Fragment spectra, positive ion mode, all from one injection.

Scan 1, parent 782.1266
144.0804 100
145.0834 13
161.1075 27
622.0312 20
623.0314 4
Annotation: Small ions: 161.1075 C10H13N2+, 144.0804 C10H10N+. No formula scored well. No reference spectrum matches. tR 133 s.

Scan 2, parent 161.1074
91.0539 4
115.0539 15 C9H7+ (CH6N2 lost)
116.0587 3
117.0693 23 C9H9+ (CH4N2 lost)
118.0732 2
127.0560 3
128.0592 2
129.0515 2
142.0646 3
143.0735 41 C10H9N+•
144.0807 100 C10H10N+ (NH3 lost)
145.0657 4
145.0854 11
146.0612 2
155.0613 13
Annotation: [M+H]+ of C10H12N2, probably Tryptamine, NCCc1c[nH]c2ccccc12. Likely class: Indoles and derivatives. Confidence 0.83. tR 133 s.
Candidates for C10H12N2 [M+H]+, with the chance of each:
- Tryptamine, NCCc1c[nH]c2ccccc12 (83%)
- not listed (17%)

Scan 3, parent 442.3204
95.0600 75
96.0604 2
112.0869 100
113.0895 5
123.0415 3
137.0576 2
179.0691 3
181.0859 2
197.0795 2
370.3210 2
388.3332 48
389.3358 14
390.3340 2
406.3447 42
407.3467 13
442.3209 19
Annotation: Small ions: 112.0869 C5H10N3+, 95.0600 C5H7N2+. No formula scored well. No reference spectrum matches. tR 376 s.

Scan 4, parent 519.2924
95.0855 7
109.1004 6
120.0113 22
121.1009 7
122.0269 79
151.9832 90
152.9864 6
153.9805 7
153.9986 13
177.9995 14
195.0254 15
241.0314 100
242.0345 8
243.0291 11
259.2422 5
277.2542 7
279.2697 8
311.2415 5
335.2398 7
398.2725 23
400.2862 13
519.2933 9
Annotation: Small ions: 121.1009 C9H13+, 95.0855 C7H11+. No formula scored well. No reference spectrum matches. tR 438 s.

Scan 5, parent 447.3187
116.0695 2
118.0859 2 C5H12NO2+
123.0526 2
124.0354 1
125.0227 1 C6H5O3+
151.0479 11 C5H8N2NaO2+
152.0327 13 C5H7NNaO3+
169.0586 12 C5H10N2NaO3+
170.0589 1
348.3242 1 C21H43NNaO+ (C3HNO3 lost)
402.2954 2
403.2807 1 C23H40NaO4+ (CH4N2 lost)
430.2924 3 C24H41NNaO4+ (NH3 lost)
431.2987 2
447.3190 100 C24H44N2NaO4+ precursor
Annotation: Ion C24H44N2NaO4+, likely [M+Na]+ of C24H44N2O4; structure open. Likely class: Carboxylic acids and derivatives. Confidence 0.84. tR 474 s.

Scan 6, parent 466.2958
121.0648 25 C8H9O+
124.0362 7 C4H7NNaO2+
138.0918 9 C8H12NO+
139.0254 6
152.0323 6 C5H7NNaO3+
164.0731 2
166.0477 3 C6H9NNaO3+
188.0354 24 C5H11NNaO3S+
222.1103 5 C10H17NNaO3+
276.1565 3 C14H23NNaO3+
277.1709 2
290.1746 5
375.2752 7
376.2782 3
402.2982 62 C23H41NNaO3+ (CH4OS lost)
403.3016 16
404.3052 3
414.3354 8
430.2945 3
448.2805 3
451.2763 3
466.2957 100 C24H45NNaO4S+ precursor
Annotation: Ion C24H45NNaO4S+, likely [M+Na]+ of C24H45NO4S; structure open. Likely class: Carboxylic acids and derivatives. Another ion of the same compound would help confirm this. Confidence 0.85. tR 479 s.

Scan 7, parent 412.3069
81.0713 6
83.0857 4 C6H11+
88.0389 29 C3H6NO2+
93.0691 2
95.0858 5 C7H11+
97.1011 4
107.0841 3
109.1016 5 C8H13+
113.0955 2
116.0340 32 C4H6NO3+
121.1012 7 C9H13+
123.0810 2
123.1182 1
134.0445 100 C4H8NO4+
135.0489 6
135.1159 9 C10H15+
136.0496 3
149.1316 5 C11H17+
203.1043 1
237.1070 1
261.2610 4
279.2634 4
Annotation: A weak lead: FA 19:1 amide of aspartic acid, C23H41NO5, [M+H]+. Confidence 0.60. tR 487 s.

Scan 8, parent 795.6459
102.0548 11 C4H8NO2+
109.1001 1
120.0654 100 C4H10NO3+
121.0678 5
121.1012 1
135.1163 1
149.1326 1
163.1494 1
261.2577 3
279.2687 13 C19H35O+
280.2728 2
352.3197 2
362.3048 2
380.3167 30 C23H42NO3+
381.3204 9
382.3236 1
398.3273 45 C23H44NO4+
399.3296 13
400.3331 2
Annotation: Tentative composition C46H87N2O8+. Another ion of the same compound would help confirm this. Confidence 0.71. tR 493 s.

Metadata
MS platform: maXis
Run type: standard
Material: synthetic N-acyl amide mixture from C19:1 fatty acid
Method: LC-MS/MS positive mode, maXis Q-ToF
Data set: Synthetic mixtures of acyl amides
Keywords: acyl amides, lipid
Repository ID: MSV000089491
